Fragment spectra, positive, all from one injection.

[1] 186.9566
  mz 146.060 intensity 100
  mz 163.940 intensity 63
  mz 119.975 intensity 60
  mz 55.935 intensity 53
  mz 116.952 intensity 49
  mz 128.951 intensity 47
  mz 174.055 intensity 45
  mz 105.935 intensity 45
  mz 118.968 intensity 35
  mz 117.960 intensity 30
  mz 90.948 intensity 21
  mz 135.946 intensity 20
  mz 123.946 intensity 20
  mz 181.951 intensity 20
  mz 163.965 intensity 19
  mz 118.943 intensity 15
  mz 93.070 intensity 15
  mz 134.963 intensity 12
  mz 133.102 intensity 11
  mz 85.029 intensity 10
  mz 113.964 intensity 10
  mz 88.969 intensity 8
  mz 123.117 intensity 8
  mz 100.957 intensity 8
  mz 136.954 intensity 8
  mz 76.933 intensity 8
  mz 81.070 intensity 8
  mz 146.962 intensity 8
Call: Likely inorganic or metal-containing ion. Confidence 0.80. Retention time: 3.5 min.

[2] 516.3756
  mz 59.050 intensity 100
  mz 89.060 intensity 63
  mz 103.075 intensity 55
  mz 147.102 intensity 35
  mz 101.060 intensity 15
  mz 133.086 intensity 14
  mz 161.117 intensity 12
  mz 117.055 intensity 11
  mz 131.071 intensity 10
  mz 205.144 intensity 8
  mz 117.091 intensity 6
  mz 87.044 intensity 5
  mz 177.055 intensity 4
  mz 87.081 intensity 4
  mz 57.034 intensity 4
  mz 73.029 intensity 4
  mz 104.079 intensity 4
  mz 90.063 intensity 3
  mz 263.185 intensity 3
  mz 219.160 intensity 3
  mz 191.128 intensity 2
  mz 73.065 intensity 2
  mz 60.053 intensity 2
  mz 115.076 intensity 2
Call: Best ion formula, uncertain: C24H54NO10+. A better scan would help confirm this. Confidence 0.61. Retention time: 3.5 min.
Peak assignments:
- m/z 57.034 C3H5O+
- m/z 59.050 C3H7O+
- m/z 73.029 C3H5O2+
- m/z 87.044 C4H7O2+
- m/z 87.081 C5H11O+
- m/z 89.060 C4H9O2+
- m/z 101.060 C5H9O2+
- m/z 103.075 C5H11O2+
- m/z 117.055 C5H9O3+
- m/z 117.091 C6H13O2+
- m/z 131.071 C6H11O3+
- m/z 133.086 C6H13O3+
- m/z 147.102 C7H15O3+
- m/z 161.117 C8H17O3+
- m/z 177.055 C10H9O3+
- m/z 205.144 C10H21O4+

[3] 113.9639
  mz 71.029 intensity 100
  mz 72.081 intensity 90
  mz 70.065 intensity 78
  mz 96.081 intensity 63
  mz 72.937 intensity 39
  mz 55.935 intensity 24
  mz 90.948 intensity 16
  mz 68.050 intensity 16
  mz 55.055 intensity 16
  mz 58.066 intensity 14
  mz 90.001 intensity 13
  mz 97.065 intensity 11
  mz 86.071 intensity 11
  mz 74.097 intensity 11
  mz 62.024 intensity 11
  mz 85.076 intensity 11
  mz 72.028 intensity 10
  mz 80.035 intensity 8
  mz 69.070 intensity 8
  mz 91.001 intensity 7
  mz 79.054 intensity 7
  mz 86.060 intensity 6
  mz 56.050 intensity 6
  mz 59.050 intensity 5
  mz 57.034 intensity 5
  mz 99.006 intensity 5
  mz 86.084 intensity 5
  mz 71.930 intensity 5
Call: Likely iron adduct ion: FeC2H4NO+. A better scan would help confirm this. Confidence 0.95. Retention time: 3.5 min.

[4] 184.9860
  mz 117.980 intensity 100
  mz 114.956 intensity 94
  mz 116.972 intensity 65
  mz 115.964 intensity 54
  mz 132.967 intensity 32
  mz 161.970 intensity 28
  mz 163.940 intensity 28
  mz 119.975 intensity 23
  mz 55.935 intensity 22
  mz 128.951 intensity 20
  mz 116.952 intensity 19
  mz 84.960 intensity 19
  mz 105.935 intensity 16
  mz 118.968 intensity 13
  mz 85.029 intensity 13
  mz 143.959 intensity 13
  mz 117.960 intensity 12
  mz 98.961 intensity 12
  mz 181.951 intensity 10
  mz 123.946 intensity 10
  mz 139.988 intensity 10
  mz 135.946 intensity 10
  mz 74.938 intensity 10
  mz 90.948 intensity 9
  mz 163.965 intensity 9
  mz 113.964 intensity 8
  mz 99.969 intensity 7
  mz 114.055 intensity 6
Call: Likely inorganic or metal-containing ion. Confidence 0.80. Retention time: 3.5 min.

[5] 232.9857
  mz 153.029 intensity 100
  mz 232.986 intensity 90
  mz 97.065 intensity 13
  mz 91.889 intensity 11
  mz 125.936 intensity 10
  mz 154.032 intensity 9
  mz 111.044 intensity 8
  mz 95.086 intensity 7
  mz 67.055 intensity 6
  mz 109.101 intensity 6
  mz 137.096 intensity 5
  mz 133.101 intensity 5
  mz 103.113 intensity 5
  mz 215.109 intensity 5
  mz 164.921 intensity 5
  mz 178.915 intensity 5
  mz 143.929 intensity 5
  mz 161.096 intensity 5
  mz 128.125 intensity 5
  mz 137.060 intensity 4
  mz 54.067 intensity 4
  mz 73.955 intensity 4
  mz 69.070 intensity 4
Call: Losses from the precursor: SO3 to 153.029. Retention time: 3.5 min.

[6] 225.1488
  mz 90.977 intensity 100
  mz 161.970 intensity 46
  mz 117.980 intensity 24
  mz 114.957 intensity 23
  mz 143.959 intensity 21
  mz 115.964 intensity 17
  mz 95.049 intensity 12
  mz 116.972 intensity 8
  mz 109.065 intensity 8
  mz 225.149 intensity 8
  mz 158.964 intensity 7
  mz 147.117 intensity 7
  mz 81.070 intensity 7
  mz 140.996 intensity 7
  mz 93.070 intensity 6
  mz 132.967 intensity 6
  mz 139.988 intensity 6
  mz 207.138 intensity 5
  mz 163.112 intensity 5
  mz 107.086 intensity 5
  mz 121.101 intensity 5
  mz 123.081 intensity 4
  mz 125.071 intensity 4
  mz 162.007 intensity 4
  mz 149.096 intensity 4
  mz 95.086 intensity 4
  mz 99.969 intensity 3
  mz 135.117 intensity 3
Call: Composition C13H21O3+; not identified further. A better scan would help confirm this. Much of the strong signal is not assigned to this ion. Retention time: 3.5 min.

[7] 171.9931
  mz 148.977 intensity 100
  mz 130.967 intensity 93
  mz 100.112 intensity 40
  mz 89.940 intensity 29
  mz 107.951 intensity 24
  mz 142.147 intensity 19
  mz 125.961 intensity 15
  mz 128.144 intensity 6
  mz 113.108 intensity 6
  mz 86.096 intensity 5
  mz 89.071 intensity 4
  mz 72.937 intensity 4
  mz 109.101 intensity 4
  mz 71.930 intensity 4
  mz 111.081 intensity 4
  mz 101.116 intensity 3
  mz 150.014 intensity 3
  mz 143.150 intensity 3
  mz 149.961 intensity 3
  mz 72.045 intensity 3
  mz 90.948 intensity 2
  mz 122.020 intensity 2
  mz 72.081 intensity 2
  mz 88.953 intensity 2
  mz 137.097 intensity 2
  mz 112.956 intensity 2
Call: Likely inorganic or metal-containing ion. Confidence 0.80. Retention time: 3.5 min.

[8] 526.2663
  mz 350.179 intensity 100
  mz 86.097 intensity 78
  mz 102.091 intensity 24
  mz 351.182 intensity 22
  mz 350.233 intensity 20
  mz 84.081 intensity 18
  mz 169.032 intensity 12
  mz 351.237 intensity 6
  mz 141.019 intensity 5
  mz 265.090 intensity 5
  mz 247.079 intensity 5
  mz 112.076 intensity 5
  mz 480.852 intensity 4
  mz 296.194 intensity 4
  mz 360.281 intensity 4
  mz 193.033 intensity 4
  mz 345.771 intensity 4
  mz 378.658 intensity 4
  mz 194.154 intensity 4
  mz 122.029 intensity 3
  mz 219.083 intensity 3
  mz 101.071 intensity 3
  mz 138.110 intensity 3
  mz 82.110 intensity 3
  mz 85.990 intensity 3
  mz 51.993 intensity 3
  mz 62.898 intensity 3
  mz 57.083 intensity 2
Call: Low-mass fragments fit 141.019 C6H5O4+, 102.091 C5H12NO+, 86.097 C5H12N+, 84.081 C5H10N+. Retention time: 3.5 min.

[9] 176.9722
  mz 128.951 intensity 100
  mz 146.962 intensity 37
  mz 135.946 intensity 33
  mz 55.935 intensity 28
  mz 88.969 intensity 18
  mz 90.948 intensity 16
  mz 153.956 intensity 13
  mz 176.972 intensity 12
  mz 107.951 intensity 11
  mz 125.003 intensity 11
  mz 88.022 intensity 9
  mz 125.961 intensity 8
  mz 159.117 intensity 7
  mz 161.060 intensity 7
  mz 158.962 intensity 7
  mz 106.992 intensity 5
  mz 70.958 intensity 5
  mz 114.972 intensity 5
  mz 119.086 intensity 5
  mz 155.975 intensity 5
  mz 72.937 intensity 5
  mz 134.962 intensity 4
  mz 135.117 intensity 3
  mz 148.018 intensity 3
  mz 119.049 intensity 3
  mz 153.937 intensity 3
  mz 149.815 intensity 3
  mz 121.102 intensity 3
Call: Likely inorganic or metal-containing ion. Confidence 0.80. Retention time: 3.5 min.

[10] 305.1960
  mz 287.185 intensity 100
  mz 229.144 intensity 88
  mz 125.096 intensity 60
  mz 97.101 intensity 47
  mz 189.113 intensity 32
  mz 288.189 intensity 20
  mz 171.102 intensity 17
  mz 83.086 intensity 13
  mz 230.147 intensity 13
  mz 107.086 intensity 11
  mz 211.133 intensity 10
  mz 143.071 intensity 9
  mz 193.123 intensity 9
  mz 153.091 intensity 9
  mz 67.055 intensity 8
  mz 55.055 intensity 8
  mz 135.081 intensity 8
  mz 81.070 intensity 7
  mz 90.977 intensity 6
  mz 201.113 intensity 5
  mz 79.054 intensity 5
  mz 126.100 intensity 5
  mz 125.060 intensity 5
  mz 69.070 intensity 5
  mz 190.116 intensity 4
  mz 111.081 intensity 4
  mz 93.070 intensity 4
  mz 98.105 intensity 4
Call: Tentatively bis(3-hydroxypropyl) nonanedioate, O=C(CCCCCCCC(=O)OCCCO)OCCCO (C15H28O6, [M+H]+). Confidence 0.56. Retention time: 3.6 min.
Peak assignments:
- m/z 55.055 C4H7+
- m/z 67.055 C5H7+
- m/z 69.070 C5H9+
- m/z 79.054 C6H7+
- m/z 81.070 C6H9+
- m/z 83.086 C6H11+
- m/z 97.101 C7H13+
- m/z 107.086 C8H11+
- m/z 111.081 C7H11O+
- m/z 125.060 C7H9O2+
- m/z 125.096 C8H13O+
- m/z 135.081 C9H11O+
- m/z 143.071 C7H11O3+
- m/z 153.091 C9H13O2+
- m/z 171.102 C9H15O3+
- m/z 189.113 C9H17O4+
- m/z 193.123 C12H17O2+
- m/z 201.113 C10H17O4+
- m/z 211.133 C12H19O3+
- m/z 229.144 C12H21O4+
- m/z 287.185 C15H27O5+
Candidates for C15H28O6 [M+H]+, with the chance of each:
- bis(3-hydroxypropyl) nonanedioate, O=C(CCCCCCCC(=O)OCCCO)OCCCO, p=0.56
- bis(2-hydroxypropyl) nonanedioate, CC(O)COC(=O)CCCCCCCC(=O)OCC(C)O, p=0.05
- other, p=0.39

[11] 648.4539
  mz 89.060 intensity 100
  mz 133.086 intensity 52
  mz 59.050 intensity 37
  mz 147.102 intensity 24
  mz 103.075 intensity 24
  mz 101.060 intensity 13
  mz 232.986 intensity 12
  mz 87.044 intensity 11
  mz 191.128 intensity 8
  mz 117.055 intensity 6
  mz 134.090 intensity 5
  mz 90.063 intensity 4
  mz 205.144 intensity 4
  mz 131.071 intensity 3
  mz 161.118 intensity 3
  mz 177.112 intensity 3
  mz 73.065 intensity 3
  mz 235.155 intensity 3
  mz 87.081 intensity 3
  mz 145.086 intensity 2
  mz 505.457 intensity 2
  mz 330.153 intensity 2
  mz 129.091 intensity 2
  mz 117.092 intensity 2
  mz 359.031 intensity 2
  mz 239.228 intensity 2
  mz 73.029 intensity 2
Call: Ion C30H66NO13+, likely [M+NH4]+ of C30H62O13; structure open. Likely class: Organooxygen compounds. Confidence 0.86. Retention time: 3.6 min.
Peak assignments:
- m/z 59.050 C3H7O+
- m/z 87.044 C4H7O2+
- m/z 89.060 C4H9O2+
- m/z 101.060 C5H9O2+
- m/z 103.075 C5H11O2+
- m/z 117.055 C5H9O3+
- m/z 133.086 C6H13O3+
- m/z 147.102 C7H15O3+
- m/z 191.128 C9H19O4+

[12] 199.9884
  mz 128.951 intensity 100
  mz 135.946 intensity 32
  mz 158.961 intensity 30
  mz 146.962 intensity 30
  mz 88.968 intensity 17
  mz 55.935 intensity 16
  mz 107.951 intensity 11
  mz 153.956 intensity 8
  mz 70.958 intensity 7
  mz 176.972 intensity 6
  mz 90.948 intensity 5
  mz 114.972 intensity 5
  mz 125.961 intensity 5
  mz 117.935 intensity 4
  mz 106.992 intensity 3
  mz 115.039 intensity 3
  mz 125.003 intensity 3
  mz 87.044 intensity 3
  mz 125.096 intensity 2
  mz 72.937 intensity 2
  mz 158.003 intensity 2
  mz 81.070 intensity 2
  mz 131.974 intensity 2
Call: Likely inorganic or metal-containing ion. Confidence 0.80. Retention time: 3.6 min.

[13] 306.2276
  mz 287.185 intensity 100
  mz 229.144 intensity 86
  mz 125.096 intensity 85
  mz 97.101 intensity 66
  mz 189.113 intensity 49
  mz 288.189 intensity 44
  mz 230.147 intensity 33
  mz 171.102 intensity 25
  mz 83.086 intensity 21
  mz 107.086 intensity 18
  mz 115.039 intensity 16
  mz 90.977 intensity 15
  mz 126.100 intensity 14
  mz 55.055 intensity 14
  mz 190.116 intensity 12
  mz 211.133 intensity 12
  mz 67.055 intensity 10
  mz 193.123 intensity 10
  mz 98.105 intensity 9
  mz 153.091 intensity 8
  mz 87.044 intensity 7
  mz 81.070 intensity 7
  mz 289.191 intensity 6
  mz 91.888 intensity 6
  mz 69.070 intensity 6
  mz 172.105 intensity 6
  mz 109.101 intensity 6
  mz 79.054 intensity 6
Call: Best ion formula, uncertain: C15H32NO5+. This ion alone may not settle the call. Confidence 0.85. Retention time: 3.6 min.
Peak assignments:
- m/z 55.055 C4H7+
- m/z 67.055 C5H7+
- m/z 69.070 C5H9+
- m/z 79.054 C6H7+
- m/z 81.070 C6H9+
- m/z 83.086 C6H11+
- m/z 87.044 C4H7O2+
- m/z 97.101 C7H13+
- m/z 107.086 C8H11+
- m/z 109.101 C8H13+
- m/z 115.039 C5H7O3+
- m/z 125.096 C8H13O+
- m/z 153.091 C9H13O2+
- m/z 189.113 C9H17O4+
- m/z 193.123 C12H17O2+
- m/z 211.133 C12H19O3+
- m/z 229.144 C12H21O4+

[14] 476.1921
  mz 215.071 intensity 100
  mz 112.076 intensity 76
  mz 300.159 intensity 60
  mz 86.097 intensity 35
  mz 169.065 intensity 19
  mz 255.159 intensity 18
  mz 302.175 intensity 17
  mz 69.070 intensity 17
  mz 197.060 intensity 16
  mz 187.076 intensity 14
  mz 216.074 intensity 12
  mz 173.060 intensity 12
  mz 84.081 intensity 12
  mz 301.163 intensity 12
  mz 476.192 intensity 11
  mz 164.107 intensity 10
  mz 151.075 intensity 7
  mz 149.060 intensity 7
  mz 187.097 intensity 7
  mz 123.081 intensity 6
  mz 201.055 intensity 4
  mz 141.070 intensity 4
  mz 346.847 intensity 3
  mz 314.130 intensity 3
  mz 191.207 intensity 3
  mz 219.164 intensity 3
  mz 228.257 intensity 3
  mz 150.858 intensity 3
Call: Ion C24H30NO9+, likely [M+H]+ of C24H29NO9; structure open. Confidence 0.83. Retention time: 3.6 min.
Peak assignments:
- m/z 69.070 C5H9+
- m/z 84.081 C5H10N+
- m/z 86.097 C5H12N+
- m/z 112.076 C6H10NO+
- m/z 123.081 C8H11O+
- m/z 149.060 C9H9O2+
- m/z 151.075 C9H11O2+
- m/z 164.107 C10H14NO+
- m/z 169.065 C12H9O+
- m/z 173.060 C11H9O2+
- m/z 187.076 C12H11O2+
- m/z 187.097 C9H15O4+
- m/z 197.060 C13H9O2+
- m/z 215.071 C13H11O3+
- m/z 255.159 C14H23O4+
- m/z 300.159 C18H22NO3+
- m/z 302.175 C18H24NO3+
- m/z 476.192 C24H30NO9+ (precursor)

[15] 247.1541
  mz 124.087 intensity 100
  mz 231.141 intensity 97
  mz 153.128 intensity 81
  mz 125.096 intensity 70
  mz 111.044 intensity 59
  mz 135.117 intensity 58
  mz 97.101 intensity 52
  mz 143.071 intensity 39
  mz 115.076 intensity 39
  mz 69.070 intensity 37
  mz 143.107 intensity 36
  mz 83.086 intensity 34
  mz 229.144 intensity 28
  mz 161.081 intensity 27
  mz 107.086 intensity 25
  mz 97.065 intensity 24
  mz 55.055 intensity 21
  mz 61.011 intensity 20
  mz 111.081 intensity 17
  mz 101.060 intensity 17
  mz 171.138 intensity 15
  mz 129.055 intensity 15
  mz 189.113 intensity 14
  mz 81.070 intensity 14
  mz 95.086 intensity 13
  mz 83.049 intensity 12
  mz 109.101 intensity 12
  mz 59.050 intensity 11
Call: Ion C12H23O5+, likely [M+H]+ of C12H22O5; structure open. Confidence 0.86. Retention time: 3.6 min.
Peak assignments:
- m/z 55.055 C4H7+
- m/z 59.050 C3H7O+
- m/z 69.070 C5H9+
- m/z 81.070 C6H9+
- m/z 83.049 C5H7O+
- m/z 83.086 C6H11+
- m/z 95.086 C7H11+
- m/z 97.065 C6H9O+
- m/z 97.101 C7H13+
- m/z 101.060 C5H9O2+
- m/z 107.086 C8H11+
- m/z 109.101 C8H13+
- m/z 111.044 C6H7O2+
- m/z 111.081 C7H11O+
- m/z 115.076 C6H11O2+
- m/z 125.096 C8H13O+
- m/z 129.055 C6H9O3+
- m/z 135.117 C10H15+
- m/z 143.071 C7H11O3+
- m/z 143.107 C8H15O2+
- m/z 153.128 C10H17O+
- m/z 161.081 C7H13O4+
- m/z 171.138 C10H19O2+
- m/z 189.113 C9H17O4+
- m/z 229.144 C12H21O4+
Candidates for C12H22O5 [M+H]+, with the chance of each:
- 9-(3-hydroxypropoxy)-9-oxononanoic acid, O=C(O)CCCCCCCC(=O)OCCCO, p=0.14
- other, p=0.86

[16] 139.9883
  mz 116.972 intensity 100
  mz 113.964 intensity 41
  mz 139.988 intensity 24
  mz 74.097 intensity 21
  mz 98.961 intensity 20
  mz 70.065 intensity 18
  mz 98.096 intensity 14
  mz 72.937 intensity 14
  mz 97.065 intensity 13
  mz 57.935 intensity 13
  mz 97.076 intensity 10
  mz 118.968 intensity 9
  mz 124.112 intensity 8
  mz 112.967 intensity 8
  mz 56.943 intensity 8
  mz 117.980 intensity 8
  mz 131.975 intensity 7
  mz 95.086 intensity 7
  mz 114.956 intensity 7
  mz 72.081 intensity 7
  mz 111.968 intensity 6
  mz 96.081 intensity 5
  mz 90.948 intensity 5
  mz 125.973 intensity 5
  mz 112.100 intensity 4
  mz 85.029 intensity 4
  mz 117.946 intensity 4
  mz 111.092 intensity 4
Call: Likely inorganic or metal-containing ion. Confidence 0.80. Retention time: 3.7 min.

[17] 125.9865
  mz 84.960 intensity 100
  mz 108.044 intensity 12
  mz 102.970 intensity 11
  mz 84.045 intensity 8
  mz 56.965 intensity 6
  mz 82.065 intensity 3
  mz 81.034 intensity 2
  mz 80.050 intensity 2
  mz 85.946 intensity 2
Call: Likely calcium adduct ion: CaC3H4NO2+. Confidence 0.65. Retention time: 3.7 min.

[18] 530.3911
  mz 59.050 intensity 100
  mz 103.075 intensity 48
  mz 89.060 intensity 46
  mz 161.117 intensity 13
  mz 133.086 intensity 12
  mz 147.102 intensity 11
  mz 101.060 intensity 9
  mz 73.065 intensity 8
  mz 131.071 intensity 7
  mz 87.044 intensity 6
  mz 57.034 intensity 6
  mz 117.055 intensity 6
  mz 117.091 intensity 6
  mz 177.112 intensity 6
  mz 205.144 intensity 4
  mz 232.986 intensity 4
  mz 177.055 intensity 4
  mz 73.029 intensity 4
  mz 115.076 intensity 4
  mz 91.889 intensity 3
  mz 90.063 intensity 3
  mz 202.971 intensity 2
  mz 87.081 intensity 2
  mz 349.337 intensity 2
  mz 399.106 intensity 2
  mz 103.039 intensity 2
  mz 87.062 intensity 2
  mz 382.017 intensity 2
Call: Best ion formula, uncertain: C25H56NO10+. Confidence 0.60. Retention time: 3.7 min.
Peak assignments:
- m/z 57.034 C3H5O+
- m/z 59.050 C3H7O+
- m/z 73.029 C3H5O2+
- m/z 73.065 C4H9O+
- m/z 87.044 C4H7O2+
- m/z 89.060 C4H9O2+
- m/z 101.060 C5H9O2+
- m/z 103.075 C5H11O2+
- m/z 117.055 C5H9O3+
- m/z 117.091 C6H13O2+
- m/z 131.071 C6H11O3+
- m/z 133.086 C6H13O3+
- m/z 147.102 C7H15O3+
- m/z 161.117 C8H17O3+
- m/z 177.055 C10H9O3+
- m/z 177.112 C8H17O4+
- m/z 205.144 C10H21O4+
Candidates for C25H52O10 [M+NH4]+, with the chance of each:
- CCCCCCOCCOCCOCCOCCOCCOCCOCCOCCOCCOC, p=0.44
- other, p=0.56

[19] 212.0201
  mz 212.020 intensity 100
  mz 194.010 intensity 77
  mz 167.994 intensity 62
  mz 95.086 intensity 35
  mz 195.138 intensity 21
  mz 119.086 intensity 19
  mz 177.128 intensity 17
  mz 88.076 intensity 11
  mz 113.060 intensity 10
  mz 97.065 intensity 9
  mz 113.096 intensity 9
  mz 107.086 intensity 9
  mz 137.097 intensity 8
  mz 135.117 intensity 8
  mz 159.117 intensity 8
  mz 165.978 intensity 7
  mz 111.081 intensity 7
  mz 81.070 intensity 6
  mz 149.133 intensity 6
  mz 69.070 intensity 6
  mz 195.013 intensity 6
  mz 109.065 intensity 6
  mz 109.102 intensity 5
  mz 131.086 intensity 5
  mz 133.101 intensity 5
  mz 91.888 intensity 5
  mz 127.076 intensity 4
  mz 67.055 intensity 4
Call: Composition C9H10NOS2+; not identified further. A better scan would help confirm this. Retention time: 3.7 min.

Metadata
Organism: Homo sapiens
Mass spectrometer: Q Exactive
Study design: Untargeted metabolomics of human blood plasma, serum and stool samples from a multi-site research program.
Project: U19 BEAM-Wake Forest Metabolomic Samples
Tags: Serum, Plasma, Fecal
Accession: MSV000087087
